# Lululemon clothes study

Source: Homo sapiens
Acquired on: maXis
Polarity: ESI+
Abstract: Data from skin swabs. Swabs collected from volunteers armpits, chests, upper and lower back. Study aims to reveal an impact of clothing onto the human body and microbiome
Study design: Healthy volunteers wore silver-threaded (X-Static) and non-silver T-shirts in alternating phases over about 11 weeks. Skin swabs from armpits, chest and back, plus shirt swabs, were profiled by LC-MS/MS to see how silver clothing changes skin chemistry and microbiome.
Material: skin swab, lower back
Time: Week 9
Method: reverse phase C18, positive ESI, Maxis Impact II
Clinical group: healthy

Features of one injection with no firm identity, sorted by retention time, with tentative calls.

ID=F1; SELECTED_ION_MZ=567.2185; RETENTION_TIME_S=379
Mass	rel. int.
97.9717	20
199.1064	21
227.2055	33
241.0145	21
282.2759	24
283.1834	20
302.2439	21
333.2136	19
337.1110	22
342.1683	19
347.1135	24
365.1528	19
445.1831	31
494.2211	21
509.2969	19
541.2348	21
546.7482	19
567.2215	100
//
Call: Best ion formula, uncertain: C29H36NaO10+. The call may need more than this one scan. Much of the strong signal is not assigned to this ion.

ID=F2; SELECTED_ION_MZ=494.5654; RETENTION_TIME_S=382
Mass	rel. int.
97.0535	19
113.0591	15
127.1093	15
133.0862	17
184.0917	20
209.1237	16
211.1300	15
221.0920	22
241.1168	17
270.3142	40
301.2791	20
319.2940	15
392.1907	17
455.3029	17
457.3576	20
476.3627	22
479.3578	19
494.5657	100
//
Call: Best ion formula, uncertain: C34H72N+. Much of the strong signal is not assigned to this ion.

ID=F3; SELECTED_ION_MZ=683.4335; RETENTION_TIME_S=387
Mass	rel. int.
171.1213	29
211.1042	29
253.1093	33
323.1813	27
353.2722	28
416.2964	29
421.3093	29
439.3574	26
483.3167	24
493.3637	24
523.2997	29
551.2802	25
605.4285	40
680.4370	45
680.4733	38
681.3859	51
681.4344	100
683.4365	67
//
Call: No annotation.

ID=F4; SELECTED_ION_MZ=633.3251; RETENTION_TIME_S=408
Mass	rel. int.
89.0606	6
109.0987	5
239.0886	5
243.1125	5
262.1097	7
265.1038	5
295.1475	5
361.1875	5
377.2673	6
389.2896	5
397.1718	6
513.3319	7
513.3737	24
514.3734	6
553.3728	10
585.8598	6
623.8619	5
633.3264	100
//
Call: Mass differences fit SO3 to 553.3728. Low-mass fragments fit 89.0606 C4H9O2+. Possible markers: 89.0606 (polyethylene glycol unit).

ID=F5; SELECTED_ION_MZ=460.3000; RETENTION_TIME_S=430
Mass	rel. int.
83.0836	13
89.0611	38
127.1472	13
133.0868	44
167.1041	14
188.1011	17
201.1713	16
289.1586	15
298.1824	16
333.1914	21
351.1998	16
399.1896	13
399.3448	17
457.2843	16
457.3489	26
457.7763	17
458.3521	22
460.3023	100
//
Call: Low-mass fragments fit 127.1472 C9H19+, 89.0611 C4H9O2+. Possible markers: 89.0611 (polyethylene glycol unit).

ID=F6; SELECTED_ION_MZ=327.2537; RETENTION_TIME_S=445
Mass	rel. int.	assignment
95.0820	7
97.1042	14
108.0900	8
121.1303	8
137.1055	7
139.1488	7	C10H19+
150.1403	8
193.1218	9
217.0302	7
219.2115	47	C16H27+
220.2122	14
237.2237	100	C16H29O+ (C3H6O3 lost)
238.2272	14
308.2879	8
315.6639	10
325.1313	8
325.2379	9
325.2745	26
//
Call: Best ion formula, uncertain: C19H35O4+.

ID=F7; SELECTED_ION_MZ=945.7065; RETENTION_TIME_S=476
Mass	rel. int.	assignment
115.1117	32	C7H15O+
117.0905	9	C6H13O2+
159.1392	11	C9H19O2+
173.1546	100	C10H21O2+
174.1591	17
175.1341	10	C9H19O3+
191.1660	15	C10H23O3+
231.1961	63	C13H27O3+
232.1989	15
233.1702	14
247.1903	10	C13H27O4+
249.2058	20	C13H29O4+
251.1859	7	C12H27O5+
289.2360	17	C16H33O4+
365.2887	9	C19H41O6+
405.3209	7	C22H45O6+
407.2996	7
945.7056	15	precursor
//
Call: Best ion formula, uncertain: C49H101O16+. Class: Organooxygen compounds.
Ranked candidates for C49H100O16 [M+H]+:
CCCCOC(C)COC(C)COC(C)COC(C)COC(C)COC(C)COC(C)COC(C)COC(C)COC(C)COC(C)COC(C)COC(C)COC(C)COC(C)CO 11%
CCCCOCC(C)OCC(C)OCC(C)OCC(C)OCC(C)OCC(C)OCC(C)OCC(C)OCC(C)OCC(C)OCC(C)OCC(C)OCC(C)OCC(C)OCC(C)O (in silico) 7%
CC(C)COC(C)COC(C)COC(C)COC(C)COC(C)COC(C)COC(C)COC(C)COC(C)COC(C)COC(C)COC(C)COC(C)COC(C)COC(C)CO 6%
something else 76%
